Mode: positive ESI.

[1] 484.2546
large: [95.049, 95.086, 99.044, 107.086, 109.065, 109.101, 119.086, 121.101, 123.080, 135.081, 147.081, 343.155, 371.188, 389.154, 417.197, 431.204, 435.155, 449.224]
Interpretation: Ion formula C24H38NO9+; adduct and structure open. Confidence 0.99. Retention time: 470 s.
Peaks: 95.049 = C6H7O+; 95.086 = C7H11+; 99.044 = C5H7O2+; 107.086 = C8H11+; 109.065 = C7H9O+; 109.101 = C8H13+; 119.086 = C9H11+; 121.101 = C9H13+; 123.080 = C8H11O+; 135.081 = C9H11O+; 147.081 = C10H11O+

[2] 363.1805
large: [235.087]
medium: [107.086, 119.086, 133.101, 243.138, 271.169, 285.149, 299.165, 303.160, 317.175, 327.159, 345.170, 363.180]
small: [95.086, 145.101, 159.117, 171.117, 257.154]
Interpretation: C20H27O6+; most likely C20H26O6 as [M+H]+. No structure assigned. Confidence 0.83. Retention time: 472 s.
Peaks: 95.086 = C7H11+; 107.086 = C8H11+; 119.086 = C9H11+; 133.101 = C10H13+; 145.101 = C11H13+; 159.117 = C12H15+; 171.117 = C13H15+; 243.138 = C16H19O2+; 257.154 = C17H21O2+; 271.169 = C18H23O2+ (loss of C2H4O4); 285.149 = C18H21O3+ (loss of C2H6O3); 299.165 = C19H23O3+ (loss of CH2O2 + H2O); 303.160 = C18H23O4+ (loss of C2H4O2); 317.175 = C19H25O4+ (loss of CH2O2); 327.159 = C20H23O4+ (loss of 2 H2O); 345.170 = C20H25O5+ (loss of H2O); 363.180 = C20H27O6+ (precursor)

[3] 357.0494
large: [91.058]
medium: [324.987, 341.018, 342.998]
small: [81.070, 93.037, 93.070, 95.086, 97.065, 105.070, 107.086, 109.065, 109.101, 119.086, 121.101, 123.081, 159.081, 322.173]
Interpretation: Formula candidates: C15H18ClN2O2S2+ (75% of fragment height). Retention time: 474 s.

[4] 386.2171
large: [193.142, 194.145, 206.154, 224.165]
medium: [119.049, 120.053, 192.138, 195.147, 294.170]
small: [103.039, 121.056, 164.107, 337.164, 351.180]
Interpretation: C19H32NO7+; most likely C19H31NO7 as [M+H]+. No structure assigned. This scan alone may not settle the call. Confidence 0.84. Retention time: 475 s.
Peaks: 103.039 = C4H7O3+; 119.049 = C8H7O+; 164.107 = C10H14NO+; 192.138 = C12H18NO+; 206.154 = C13H20NO+; 224.165 = C13H22NO2+; 294.170 = C16H24NO4+ (loss of C3H8O3)

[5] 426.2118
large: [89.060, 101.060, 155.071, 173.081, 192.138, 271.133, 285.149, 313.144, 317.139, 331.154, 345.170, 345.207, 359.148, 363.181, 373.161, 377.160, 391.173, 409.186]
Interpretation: Ion formula C21H32NO8+; adduct and structure open. Confidence 0.98. Retention time: 476 s.
Peaks: 89.060 = C4H9O2+; 101.060 = C5H9O2+; 155.071 = C8H11O3+; 173.081 = C8H13O4+; 192.138 = C12H18NO+; 285.149 = C18H21O3+; 313.144 = C19H21O4+; 317.139 = C18H21O5+; 331.154 = C19H23O5+ (loss of C2H9NO3); 345.170 = C20H25O5+ (loss of CH7NO3); 359.148 = C20H23O6+ (loss of CH9NO2); 363.181 = C20H27O6+ (loss of CH5NO2); 377.160 = C20H25O7+ (loss of CH7NO); 409.186 = C21H29O8+ (loss of NH3)

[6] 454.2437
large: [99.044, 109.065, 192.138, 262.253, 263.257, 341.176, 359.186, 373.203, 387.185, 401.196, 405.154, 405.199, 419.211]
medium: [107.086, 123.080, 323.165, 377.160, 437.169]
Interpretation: Ion formula C23H36NO8+; adduct and structure open. Confidence 1.00. Retention time: 476 s.
Peaks: 99.044 = C5H7O2+; 107.086 = C8H11+; 109.065 = C7H9O+; 123.080 = C8H11O+; 192.138 = C12H18NO+; 262.253 = C18H32N+; 323.165 = C21H23O3+; 341.176 = C21H25O4+; 359.186 = C21H27O5+ (loss of C2H9NO3); 377.160 = C20H25O7+ (loss of C3H11NO); 401.196 = C23H29O6+ (loss of 2 H2O + NH3)

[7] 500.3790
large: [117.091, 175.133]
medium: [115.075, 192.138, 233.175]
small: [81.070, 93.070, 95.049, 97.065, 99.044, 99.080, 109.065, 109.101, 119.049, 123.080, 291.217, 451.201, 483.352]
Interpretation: [M+NH4]+ of C24H50O9, probably PPG (8), CC(O)COC(C)COC(C)COC(C)COC(C)COC(C)COC(C)COC(C)CO. Confidence 0.71. Retention time: 477 s.
Possible structures for C24H50O9 [M+NH4]+ (probability): 0.71 PPG (8), CC(O)COC(C)COC(C)COC(C)COC(C)COC(C)COC(C)COC(C)CO; 0.05 OCCCOCCCOCCCOCCCOCCCOCCCOCCCOCCCO; 0.04 CC(O)COC(C)COC(C)COC(C)COCC(C)OCC(C)OCC(C)OCC(C)O; 0.20 something else
Peaks: 81.070 = C6H9+; 93.070 = C7H9+; 95.049 = C6H7O+; 97.065 = C6H9O+; 99.044 = C5H7O2+; 99.080 = C6H11O+; 109.065 = C7H9O+; 109.101 = C8H13+; 115.075 = C6H11O2+; 117.091 = C6H13O2+; 119.049 = C8H7O+; 123.080 = C8H11O+; 175.133 = C9H19O3+; 192.138 = C12H18NO+; 233.175 = C12H25O4+; 483.352 = C24H51O9+ (loss of NH3)

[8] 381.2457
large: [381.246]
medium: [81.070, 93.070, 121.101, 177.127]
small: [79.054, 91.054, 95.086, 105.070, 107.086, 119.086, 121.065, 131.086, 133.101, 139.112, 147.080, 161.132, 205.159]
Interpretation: Formula candidates: C22H37O3S+ (100% of fragment height). Assuming C22H37O3S+: main product ions: 205.159 C14H21O+, 177.127 C12H17O+, 161.132 C12H17+, 147.080 C10H11O+, 139.112 C9H15O+, 133.101 C10H13+, 131.086 C10H11+, 121.101 C9H13+, 121.065 C8H9O+, 119.086 C9H11+, 107.086 C8H11+, 105.070 C8H9+, 95.086 C7H11+, 93.070 C7H9+, 91.054 C7H7+, 81.070 C6H9+, 79.054 C6H7+. Retention time: 477 s.

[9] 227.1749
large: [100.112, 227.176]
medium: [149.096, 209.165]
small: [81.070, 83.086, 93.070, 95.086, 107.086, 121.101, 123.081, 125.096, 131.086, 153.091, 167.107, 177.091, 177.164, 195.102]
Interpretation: C12H23N2O2+; most likely C12H22N2O2 as [M+H]+. No structure assigned. Confidence 0.86. Retention time: 478 s.
Peaks: 81.070 = C6H9+; 83.086 = C6H11+; 93.070 = C7H9+; 95.086 = C7H11+; 100.112 = C6H14N+; 107.086 = C8H11+; 121.101 = C9H13+; 149.096 = C10H13O+ (loss of C2H10N2O); 153.091 = C9H13O2+ (loss of C3H10N2); 167.107 = C10H15O2+ (loss of C2H8N2); 209.165 = C12H21N2O+ (loss of H2O); 227.176 = C12H23N2O2+ (precursor)

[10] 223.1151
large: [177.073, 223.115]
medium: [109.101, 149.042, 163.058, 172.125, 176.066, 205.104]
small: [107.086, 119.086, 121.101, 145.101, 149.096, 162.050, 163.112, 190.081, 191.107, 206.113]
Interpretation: C13H19OS+; most likely C13H18OS as [M+H]+. No structure assigned. Confidence 0.82. Retention time: 479 s.
Peaks: 107.086 = C8H11+; 109.101 = C8H13+; 119.086 = C9H11+; 121.101 = C9H13+; 145.101 = C11H13+ (loss of C2H6OS); 149.042 = C9H9S+ (loss of C4H10O); 149.096 = C10H13O+ (loss of C3H6S); 163.058 = C10H11S+ (loss of C3H8O); 163.112 = C11H15O+ (loss of C2H4S); 172.125 = C13H16+•; 176.066 = C11H12S+•; 177.073 = C11H13S+ (loss of C2H6O); 205.104 = C13H17S+ (loss of H2O); 223.115 = C13H19OS+ (precursor)

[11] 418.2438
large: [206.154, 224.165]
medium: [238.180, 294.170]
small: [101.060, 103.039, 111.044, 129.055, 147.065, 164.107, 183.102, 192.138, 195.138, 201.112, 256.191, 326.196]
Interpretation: Tentative composition C20H36NO8+. Confidence 0.74. Retention time: 482 s.
Peaks: 103.039 = C4H7O3+; 111.044 = C6H7O2+; 129.055 = C6H9O3+; 164.107 = C10H14NO+; 192.138 = C12H18NO+; 195.138 = C12H19O2+; 201.112 = C10H17O4+; 206.154 = C13H20NO+; 224.165 = C13H22NO2+; 238.180 = C14H24NO2+; 326.196 = C17H28NO5+ (loss of C3H8O3)

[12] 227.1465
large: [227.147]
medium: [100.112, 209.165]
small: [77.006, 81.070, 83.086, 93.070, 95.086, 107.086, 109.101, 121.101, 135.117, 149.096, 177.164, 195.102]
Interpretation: Tentative composition C13H23OS+. The call may need more than this one scan. Retention time: 482 s.

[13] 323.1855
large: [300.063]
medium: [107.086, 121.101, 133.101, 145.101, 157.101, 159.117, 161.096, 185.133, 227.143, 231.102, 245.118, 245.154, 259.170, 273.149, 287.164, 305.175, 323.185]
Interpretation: C18H27O5+; most likely C18H26O5 as [M+H]+. No structure assigned. Confidence 0.71. Retention time: 483 s.
Peaks: 107.086 = C8H11+; 121.101 = C9H13+; 133.101 = C10H13+; 145.101 = C11H13+; 157.101 = C12H13+; 159.117 = C12H15+; 161.096 = C11H13O+; 185.133 = C14H17+; 227.143 = C16H19O+ (loss of C2H8O4); 245.118 = C15H17O3+ (loss of C3H10O2); 245.154 = C16H21O2+ (loss of C2H6O3); 259.170 = C17H23O2+ (loss of CH2O2 + H2O); 273.149 = C17H21O3+ (loss of CH6O2); 287.164 = C18H23O3+ (loss of 2 H2O); 305.175 = C18H25O4+ (loss of H2O); 323.185 = C18H27O5+ (precursor)

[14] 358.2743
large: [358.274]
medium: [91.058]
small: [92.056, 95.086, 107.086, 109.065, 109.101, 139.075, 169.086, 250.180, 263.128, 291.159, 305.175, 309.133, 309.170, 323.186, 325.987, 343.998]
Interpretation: Fragments with one fitting formula: 109.101 C8H13+, 109.065 C7H9O+, 107.086 C8H11+, 95.086 C7H11+. Retention time: 484 s.

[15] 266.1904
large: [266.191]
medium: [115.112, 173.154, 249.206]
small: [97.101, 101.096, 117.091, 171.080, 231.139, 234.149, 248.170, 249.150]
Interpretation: Fragments with one fitting formula: 173.154 C10H21O2+, 117.091 C6H13O2+, 115.112 C7H15O+. Retention time: 493 s.

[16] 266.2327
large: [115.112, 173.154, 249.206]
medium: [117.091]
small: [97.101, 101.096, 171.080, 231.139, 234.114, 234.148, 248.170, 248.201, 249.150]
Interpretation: [M+NH4]+ of C13H28O4, probably Tri(propylene glycol) butyl ether, CCCCOCC(C)OCC(C)OCC(C)O. Confidence 0.70. Retention time: 495 s.
Possible structures for C13H28O4 [M+NH4]+ (probability): 0.70 Tri(propylene glycol) butyl ether, CCCCOCC(C)OCC(C)OCC(C)O; 0.08 3-[3-(3-butoxypropoxy)propoxy]propan-1-ol, CCCCOCCCOCCCOCCCO; 0.22 something else
Peaks: 97.101 = C7H13+; 101.096 = C6H13O+; 115.112 = C7H15O+ from *C(C)COCCCC; 117.091 = C6H13O2+ from *CC(C)OCC(C)O; 173.154 = C10H21O2+ from *C(C)COC(C)COCCCC; 249.206 = C13H29O4+ (loss of NH3)

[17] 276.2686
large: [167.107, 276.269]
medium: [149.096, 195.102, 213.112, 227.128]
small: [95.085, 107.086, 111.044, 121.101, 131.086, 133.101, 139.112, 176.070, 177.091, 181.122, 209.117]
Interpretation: Tentative composition C19H34N+. This scan alone may not settle the call. Much of the strong signal is not assigned to this ion. Retention time: 499 s.

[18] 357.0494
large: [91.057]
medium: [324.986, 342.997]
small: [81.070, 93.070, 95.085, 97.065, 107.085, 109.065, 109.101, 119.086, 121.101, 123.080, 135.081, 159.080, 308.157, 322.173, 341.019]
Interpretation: Fragments with one fitting formula: 123.080 C8H11O+, 95.085 C7H11+. Retention time: 500 s.

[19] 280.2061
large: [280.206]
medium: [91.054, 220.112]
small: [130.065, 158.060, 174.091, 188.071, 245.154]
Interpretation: Tentative composition C20H26N+. Confidence 0.75. Retention time: 507 s.
Peaks: 91.054 = C7H7+; 130.065 = C9H8N+; 280.206 = C20H26N+ (precursor)

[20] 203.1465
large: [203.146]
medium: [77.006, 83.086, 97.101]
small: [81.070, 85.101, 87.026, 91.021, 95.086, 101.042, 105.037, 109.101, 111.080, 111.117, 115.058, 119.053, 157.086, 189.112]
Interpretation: C11H23OS+; most likely C11H22OS as [M+H]+. No structure assigned. Confidence 0.73. Retention time: 508 s.
Peaks: 77.006 = C2H5OS+; 81.070 = C6H9+; 83.086 = C6H11+; 85.101 = C6H13+; 87.026 = C4H7S+; 91.021 = C3H7OS+; 95.086 = C7H11+; 97.101 = C7H13+; 101.042 = C5H9S+; 105.037 = C4H9OS+ (loss of C7H14); 109.101 = C8H13+ (loss of C3H10OS); 111.080 = C7H11O+ (loss of C4H12S); 111.117 = C8H15+ (loss of C3H8OS); 115.058 = C6H11S+ (loss of C5H12O); 119.053 = C5H11OS+ (loss of C6H12); 203.146 = C11H23OS+ (precursor)

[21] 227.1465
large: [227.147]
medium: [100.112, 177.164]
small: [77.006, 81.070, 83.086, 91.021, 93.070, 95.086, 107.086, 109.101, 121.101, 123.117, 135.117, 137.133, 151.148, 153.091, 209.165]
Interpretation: C13H23OS+; most likely C13H22OS as [M+H]+. No structure assigned. This scan alone may not settle the call. Confidence 0.82. Retention time: 511 s.
Peaks: 77.006 = C2H5OS+; 81.070 = C6H9+; 83.086 = C6H11+; 91.021 = C3H7OS+; 93.070 = C7H9+; 95.086 = C7H11+; 107.086 = C8H11+; 109.101 = C8H13+; 121.101 = C9H13+; 123.117 = C9H15+; 135.117 = C10H15+ (loss of C3H8OS); 137.133 = C10H17+ (loss of C3H6OS); 151.148 = C11H19+ (loss of C2H4OS); 177.164 = C13H21+ (loss of H2OS); 227.147 = C13H23OS+ (precursor)

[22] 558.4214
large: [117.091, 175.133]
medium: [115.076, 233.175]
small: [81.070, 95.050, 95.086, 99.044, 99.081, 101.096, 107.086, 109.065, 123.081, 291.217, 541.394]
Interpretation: Tentatively PPG (9), CC(O)COC(C)COC(C)COC(C)COC(C)COC(C)COC(C)COC(C)COC(C)CO (C27H56O10, [M+NH4]+). Confidence 0.64. Retention time: 516 s.
Possible structures for C27H56O10 [M+NH4]+ (probability): 0.64 PPG (9), CC(O)COC(C)COC(C)COC(C)COC(C)COC(C)COC(C)COC(C)COC(C)CO; 0.36 something else
Peaks: 99.044 = C5H7O2+; 99.081 = C6H11O+; 115.076 = C6H11O2+; 117.091 = C6H13O2+; 175.133 = C9H19O3+; 233.175 = C12H25O4+; 541.394 = C27H57O10+ (loss of NH3)

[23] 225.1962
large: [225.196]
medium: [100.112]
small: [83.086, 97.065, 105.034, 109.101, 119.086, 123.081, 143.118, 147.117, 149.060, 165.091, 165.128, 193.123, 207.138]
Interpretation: [M+H]+ of C13H24N2O, probably Dicyclohexylurea, O=C(NC1CCCCC1)NC1CCCCC1. Confidence 0.71. Retention time: 517 s.
Possible structures for C13H24N2O [M+H]+ (probability): 0.71 Dicyclohexylurea, O=C(NC1CCCCC1)NC1CCCCC1; 0.29 something else
Peaks: 83.086 = C6H11+ from *C1CCCCC1; 100.112 = C6H14N+ from *NC1CCCCC1; 105.034 = C7H5O+; 143.118 = C7H15N2O+ from *NC(=O)NC1CCCCC1; 147.117 = C11H15+ (loss of C2H10N2O); 165.128 = C11H17O+ (loss of C2H8N2); 225.196 = C13H25N2O+ (precursor)

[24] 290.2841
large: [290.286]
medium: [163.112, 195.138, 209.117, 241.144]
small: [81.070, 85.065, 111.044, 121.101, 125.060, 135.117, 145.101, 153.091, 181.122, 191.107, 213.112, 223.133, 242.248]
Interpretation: Fragments with one fitting formula: 135.117 C10H15+, 121.101 C9H13+, 85.065 C5H9O+, 81.070 C6H9+. Retention time: 517 s.

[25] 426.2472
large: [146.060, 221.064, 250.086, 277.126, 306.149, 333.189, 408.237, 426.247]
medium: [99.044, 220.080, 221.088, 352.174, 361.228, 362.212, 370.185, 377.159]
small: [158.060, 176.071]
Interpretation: Tentative composition C22H36NO7+. This scan alone may not settle the call. Retention time: 519 s.

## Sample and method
Source given for the study: environmental samples
Mass spectrometer: Q Exactive
Study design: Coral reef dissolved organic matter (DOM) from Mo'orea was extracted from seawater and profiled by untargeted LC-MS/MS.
Setting: coral reef, Mo'orea
Method: Q Exactive LC-MS/MS, PPL extract
Material: seawater DOM (PPL extract)
Dataset: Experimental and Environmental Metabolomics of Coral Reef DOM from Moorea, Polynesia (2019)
